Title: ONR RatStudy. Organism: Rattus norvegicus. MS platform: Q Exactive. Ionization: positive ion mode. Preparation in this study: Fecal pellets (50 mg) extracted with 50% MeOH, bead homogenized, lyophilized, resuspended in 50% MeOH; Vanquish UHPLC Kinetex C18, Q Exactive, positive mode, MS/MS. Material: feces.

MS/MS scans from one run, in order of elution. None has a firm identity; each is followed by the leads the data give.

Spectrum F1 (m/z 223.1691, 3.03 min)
55.0547	214	C4H7+ (C10H16O2 lost)
67.0546	604	C5H7+ (C9H16O2 lost)
79.0544	411	C6H7+ (C8H16O2 lost)
81.0701	821	C6H9+ (C8H14O2 lost)
91.0541	218	C7H7+ (C7H16O2 lost)
93.0699	974	C7H9+ (C7H14O2 lost)
95.0856	977	C7H11+ (C7H12O2 lost)
105.0699	220	C8H9+ (C6H14O2 lost)
107.0855	809	C8H11+ (C6H12O2 lost)
109.1012	552	C8H13+ (C6H10O2 lost)
113.9636	227
119.0855	220	C9H11+ (C5H12O2 lost)
121.0648	263	C8H9O+ (C6H14O lost)
121.1012	803
124.0757	999
131.0854	255
135.0804	360	C9H11O+ (C5H12O lost)
135.1165	284	C10H15+ (C4H8O2 lost)
141.9583	214
145.1011	295	C11H13+ (C3H10O2 lost)
147.1167	214	C11H15+ (C3H8O2 lost)
149.0234	341
149.0597	656
149.0961	391	C10H13O+ (C4H10O lost)
155.9746	202
159.9692	207
162.0912	534
163.1115	196	C11H15O+ (C3H8O lost)
163.1483	795	C12H19+ (C2H4O2 lost)
177.1640	333	C13H21+ (CH2O2 lost)
178.1221	292
187.1481	528	C14H19+ (2 H2O lost)
200.9720	196
205.0850	224
205.1588	602	C14H21O+ (H2O lost)
223.1681	684	C14H23O2+ precursor
Annotation: Composition C14H23O2+; not identified further. Estimated probability 1.00.

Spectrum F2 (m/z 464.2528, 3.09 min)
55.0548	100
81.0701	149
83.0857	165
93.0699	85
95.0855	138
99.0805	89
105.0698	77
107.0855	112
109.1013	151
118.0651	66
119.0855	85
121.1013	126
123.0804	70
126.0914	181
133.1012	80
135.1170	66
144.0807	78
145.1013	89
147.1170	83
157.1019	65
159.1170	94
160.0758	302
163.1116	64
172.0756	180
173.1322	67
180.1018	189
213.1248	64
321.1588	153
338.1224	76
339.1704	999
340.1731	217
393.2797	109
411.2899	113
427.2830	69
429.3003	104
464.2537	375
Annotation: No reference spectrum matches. No confident formula. By mass alone: 173.1322 C13H17+, 159.1170 C12H15+, 157.1019 C12H13+, 147.1170 C11H15+, 145.1013 C11H13+, 144.0807 C10H10N+, 135.1170 C10H15+, 133.1012 C10H13+, 119.0855 C9H11+, 118.0651 C8H8N+, 109.1013 C8H13+, 107.0855 C8H11+, 105.0698 C8H9+, 95.0855 C7H11+, 93.0699 C7H9+, 83.0857 C6H11+, 81.0701 C6H9+, 55.0548 C4H7+.

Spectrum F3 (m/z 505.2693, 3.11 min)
55.0547	105	C4H7+
81.0701	66	C6H9+
83.0856	200	C6H11+
85.0649	45	C5H9O+
95.0857	51	C7H11+
107.0491	400	C7H7O+
107.0856	62	C8H11+
108.0807	83	C7H10N+
109.0648	48	C7H9O+
109.1012	58	C8H13+
119.0855	48	C9H11+
121.1010	58
126.0913	374	C7H12NO+
133.1012	50	C10H13+
150.0913	150	C9H12NO+
166.0861	54	C9H12NO2+
168.1019	999	C9H14NO2+
169.1055	93
180.1019	157	C10H14NO2+
214.1229	97	C14H16NO+
233.1657	65	C14H21N2O+
256.1324	56	C16H18NO2+
272.1273	92	C16H18NO3+
274.1434	624	C16H20NO3+
275.1463	96
275.1745	452	C16H23N2O2+
276.1772	58
293.1149	72
293.1853	559	C16H25N2O3+
294.1884	96
333.1437	66	C17H21N2O5+ (C13H16 lost)
339.2066	69	C21H27N2O2+ (C9H10O3 lost)
361.1395	541
362.1430	170
399.2279	512	C23H31N2O4+ (C7H6O lost)
400.2310	126
Annotation: Ion C30H37N2O5+, likely [M+H]+ of C30H36N2O5; structure open. Estimated probability 0.74.

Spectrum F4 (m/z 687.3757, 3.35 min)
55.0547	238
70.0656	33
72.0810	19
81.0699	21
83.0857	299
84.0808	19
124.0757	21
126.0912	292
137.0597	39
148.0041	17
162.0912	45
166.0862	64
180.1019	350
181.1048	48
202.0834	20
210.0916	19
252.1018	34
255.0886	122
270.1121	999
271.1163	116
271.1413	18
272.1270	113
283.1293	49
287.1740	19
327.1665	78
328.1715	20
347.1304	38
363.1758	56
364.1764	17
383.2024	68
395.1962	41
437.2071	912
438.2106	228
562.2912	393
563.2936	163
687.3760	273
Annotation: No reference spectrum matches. No confident formula. By mass alone: 83.0857 C6H11+, 55.0547 C4H7+.

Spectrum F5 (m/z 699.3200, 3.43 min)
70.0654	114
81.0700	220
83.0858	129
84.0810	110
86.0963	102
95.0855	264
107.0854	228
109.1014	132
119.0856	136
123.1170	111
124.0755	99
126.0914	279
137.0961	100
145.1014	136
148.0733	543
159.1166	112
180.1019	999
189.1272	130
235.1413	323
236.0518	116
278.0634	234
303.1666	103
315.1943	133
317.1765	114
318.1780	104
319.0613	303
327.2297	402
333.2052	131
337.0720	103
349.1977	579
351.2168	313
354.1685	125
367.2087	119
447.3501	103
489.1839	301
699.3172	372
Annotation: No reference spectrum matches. Candidate ion formulas, none certain: C29H51N2O17+ (100% of fragment height). By mass alone: 159.1166 C12H15+, 145.1014 C11H13+, 123.1170 C9H15+, 119.0856 C9H11+, 109.1014 C8H13+, 107.0854 C8H11+, 95.0855 C7H11+, 86.0963 C5H12N+, 84.0810 C5H10N+, 83.0858 C6H11+, 81.0700 C6H9+, 70.0654 C4H8N+.

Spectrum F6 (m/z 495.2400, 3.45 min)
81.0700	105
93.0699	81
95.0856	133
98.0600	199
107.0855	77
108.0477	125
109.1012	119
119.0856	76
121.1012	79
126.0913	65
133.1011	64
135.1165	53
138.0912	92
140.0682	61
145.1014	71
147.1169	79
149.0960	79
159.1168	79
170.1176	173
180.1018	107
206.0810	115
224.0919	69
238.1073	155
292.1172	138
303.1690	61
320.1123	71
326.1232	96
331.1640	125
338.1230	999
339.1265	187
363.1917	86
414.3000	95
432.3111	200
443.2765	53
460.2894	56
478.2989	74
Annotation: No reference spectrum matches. No confident formula. By mass alone: 159.1168 C12H15+, 147.1169 C11H15+, 145.1014 C11H13+, 135.1165 C10H15+, 133.1011 C10H13+, 119.0856 C9H11+, 109.1012 C8H13+, 107.0855 C8H11+, 95.0856 C7H11+, 93.0699 C7H9+, 81.0700 C6H9+.

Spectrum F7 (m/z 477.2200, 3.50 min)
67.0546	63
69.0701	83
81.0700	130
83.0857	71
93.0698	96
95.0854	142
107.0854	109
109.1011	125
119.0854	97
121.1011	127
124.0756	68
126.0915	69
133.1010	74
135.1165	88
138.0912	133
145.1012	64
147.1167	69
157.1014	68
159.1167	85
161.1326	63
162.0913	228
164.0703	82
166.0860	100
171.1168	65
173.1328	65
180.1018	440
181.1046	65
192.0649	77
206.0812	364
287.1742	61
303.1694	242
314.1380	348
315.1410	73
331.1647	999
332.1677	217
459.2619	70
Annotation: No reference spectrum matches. No confident formula. Losses from the precursor: C6H10O4 to 331.1647. By mass alone: 173.1328 C13H17+, 171.1168 C13H15+, 161.1326 C12H17+, 159.1167 C12H15+, 157.1014 C12H13+, 147.1167 C11H15+, 145.1012 C11H13+, 135.1165 C10H15+, 133.1010 C10H13+, 119.0854 C9H11+, 109.1011 C8H13+, 107.0854 C8H11+, 95.0854 C7H11+, 93.0698 C7H9+, 83.0857 C6H11+, 81.0700 C6H9+, 69.0701 C5H9+, 67.0546 C5H7+.

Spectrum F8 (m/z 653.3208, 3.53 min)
126.0914	14
180.1020	28
182.1178	15
197.0932	11
229.1235	10
261.1480	16
270.1230	11
273.0761	12
284.1375	140	C13H20N2O5+•
285.1422	28
299.1243	11
307.2010	11
316.1277	108	C13H20N2O7+•
317.1302	21
329.1832	40
347.1289	999	C22H19O4+
348.1321	181
349.1087	18
Annotation: Ion formula probably C39H45N2O7+. Estimated probability 0.56.

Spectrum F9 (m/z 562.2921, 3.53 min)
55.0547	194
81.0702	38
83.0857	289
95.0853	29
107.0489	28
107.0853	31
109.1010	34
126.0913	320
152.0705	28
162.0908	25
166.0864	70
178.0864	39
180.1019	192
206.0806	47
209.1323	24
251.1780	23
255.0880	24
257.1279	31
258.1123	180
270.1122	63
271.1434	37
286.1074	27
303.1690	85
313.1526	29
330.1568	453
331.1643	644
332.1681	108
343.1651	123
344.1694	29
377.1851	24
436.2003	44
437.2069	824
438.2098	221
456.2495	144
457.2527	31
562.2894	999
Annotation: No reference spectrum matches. Candidate ion formulas, none certain: C30H45NO7P+ (94% of fragment height). By mass alone: 83.0857 C6H11+, 55.0547 C4H7+.

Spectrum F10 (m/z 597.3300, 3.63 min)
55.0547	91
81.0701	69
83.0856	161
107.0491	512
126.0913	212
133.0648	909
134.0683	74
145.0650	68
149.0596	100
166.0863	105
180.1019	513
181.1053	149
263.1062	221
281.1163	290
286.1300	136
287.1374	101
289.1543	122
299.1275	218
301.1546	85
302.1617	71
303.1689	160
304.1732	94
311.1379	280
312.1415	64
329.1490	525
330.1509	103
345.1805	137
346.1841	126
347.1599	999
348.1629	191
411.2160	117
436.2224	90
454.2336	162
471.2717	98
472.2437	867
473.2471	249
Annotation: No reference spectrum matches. No confident formula. By mass alone: 83.0856 C6H11+, 81.0701 C6H9+, 55.0547 C4H7+.

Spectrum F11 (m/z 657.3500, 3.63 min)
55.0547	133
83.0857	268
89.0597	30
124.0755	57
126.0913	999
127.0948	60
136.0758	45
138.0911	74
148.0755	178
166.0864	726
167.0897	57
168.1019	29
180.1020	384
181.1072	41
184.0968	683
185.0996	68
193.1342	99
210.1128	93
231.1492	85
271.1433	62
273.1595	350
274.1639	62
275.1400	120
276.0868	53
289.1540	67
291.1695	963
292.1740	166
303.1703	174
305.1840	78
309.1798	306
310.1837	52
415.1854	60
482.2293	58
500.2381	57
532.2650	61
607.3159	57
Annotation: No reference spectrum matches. No confident formula. By mass alone: 83.0857 C6H11+, 55.0547 C4H7+.

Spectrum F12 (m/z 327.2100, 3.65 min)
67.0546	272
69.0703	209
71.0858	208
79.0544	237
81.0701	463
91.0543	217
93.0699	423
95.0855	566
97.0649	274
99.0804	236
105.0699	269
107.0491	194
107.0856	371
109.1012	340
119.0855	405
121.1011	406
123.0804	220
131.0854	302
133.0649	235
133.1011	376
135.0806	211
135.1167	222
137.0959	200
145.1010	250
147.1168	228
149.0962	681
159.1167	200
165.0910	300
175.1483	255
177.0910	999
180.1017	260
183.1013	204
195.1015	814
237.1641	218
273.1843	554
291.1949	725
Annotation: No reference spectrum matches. No confident formula. By mass alone: 159.1167 C12H15+, 147.1168 C11H15+, 145.1010 C11H13+, 135.1167 C10H15+, 133.1011 C10H13+, 131.0854 C10H11+, 119.0855 C9H11+, 109.1012 C8H13+, 107.0856 C8H11+, 105.0699 C8H9+, 95.0855 C7H11+, 93.0699 C7H9+, 91.0543 C7H7+, 81.0701 C6H9+, 79.0544 C6H7+, 71.0858 C5H11+, 69.0703 C5H9+, 67.0546 C5H7+.

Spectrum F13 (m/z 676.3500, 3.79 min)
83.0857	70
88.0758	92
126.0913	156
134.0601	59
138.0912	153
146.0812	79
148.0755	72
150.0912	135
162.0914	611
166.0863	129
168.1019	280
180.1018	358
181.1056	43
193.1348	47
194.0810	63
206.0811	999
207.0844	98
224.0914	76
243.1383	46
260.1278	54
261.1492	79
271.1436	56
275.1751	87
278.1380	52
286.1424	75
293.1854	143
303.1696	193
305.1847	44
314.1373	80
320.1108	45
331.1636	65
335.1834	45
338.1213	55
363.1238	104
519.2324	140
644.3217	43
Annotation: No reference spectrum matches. No confident formula. By mass alone: 146.0812 C6H12NO3+, 88.0758 C4H10NO+, 83.0857 C6H11+.

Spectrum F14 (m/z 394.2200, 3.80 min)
67.0545	77	C5H7+
69.0338	70	C4H5O+
69.0702	71	C5H9+
71.0858	110	C5H11+
81.0700	209	C6H9+
83.0856	83	C6H11+
93.0699	99	C7H9+
95.0856	173	C7H11+
97.1012	75	C7H13+
99.0804	110	C6H11O+
105.0699	98	C8H9+
107.0855	141	C8H11+
109.1012	138	C8H13+
119.0855	124	C9H11+
120.0808	70
121.1010	115
124.0757	155
125.0963	94	C8H13O+
133.1012	118	C10H13+
135.1167	105	C10H15+
137.0598	77	C8H9O2+
145.1011	118	C11H13+
147.1169	96	C11H15+
151.1117	93	C10H15O+
157.1007	73	C12H13+
159.1169	121	C12H15+
161.1325	133	C12H17+
173.1325	71	C13H17+
179.1431	82	C12H19O+
189.1120	120	C9H17O4+
226.1222	78
271.1199	999
272.1276	760	C13H20O6+•
277.2161	232	C18H29O2+ (C3H3NO4 lost)
295.2287	68	C18H31O3+ (C3HNO3 lost)
357.2706	124
Annotation: Ion formula probably C21H32NO6+. This spectrum alone may not be enough to confirm it. Estimated probability 0.59.
Chance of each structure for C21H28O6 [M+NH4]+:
- 0.49 Bisphenol A bis(2,3-dihydroxypropyl) ether, CC(C)(c1ccc(OCC(O)CO)cc1)c1ccc(OCC(O)CO)cc1
- 0.51 not listed

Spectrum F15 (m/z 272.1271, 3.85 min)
67.0546	22	C5H7+
69.0701	29	C5H9+
79.0544	25	C6H7+ (C10H11NO3 lost)
81.0700	65	C6H9+ (C10H9NO3 lost)
93.0699	43	C7H9+ (C9H9NO3 lost)
95.0855	92	C7H11+ (C9H7NO3 lost)
105.0699	51	C8H9+ (C8H9NO3 lost)
107.0855	46	C8H11+ (C8H7NO3 lost)
109.1012	73	C8H13+ (C8H5NO3 lost)
119.0855	43	C9H11+ (C7H7NO3 lost)
120.0810	23	C8H10N+ (C8H8O3 lost)
121.1011	47
131.0854	35	C10H11+ (C6H7NO3 lost)
133.1010	54	C10H13+ (C6H5NO3 lost)
135.1167	37	C10H15+ (C6H3NO3 lost)
145.1012	67	C11H13+ (C5H5NO3 lost)
147.1167	74	C11H15+ (C5H3NO3 lost)
149.0962	35	C10H13O+ (C6H5NO2 lost)
149.1325	25
157.1013	29	C12H13+ (C4H5NO3 lost)
159.1169	49	C12H15+ (C4H3NO3 lost)
161.1326	51
171.1168	31	C13H15+ (C3H3NO3 lost)
173.1326	46	C13H17+ (C3HNO3 lost)
185.1329	35	C14H17+ (C2HNO3 lost)
199.1479	27
209.1537	26
212.1072	41	C14H14NO+ (C2H4O2 lost)
225.0915	38	C15H13O2+ (CH5NO lost)
226.0994	80	C15H14O2+•
227.1796	41
253.1962	35
254.1174	81	C16H16NO2+ (H2O lost)
255.2105	120
257.1046	24	C15H15NO3+•
272.1277	999	C16H18NO3+ precursor
Annotation: Composition C16H18NO3+; not identified further. Estimated probability 1.00.
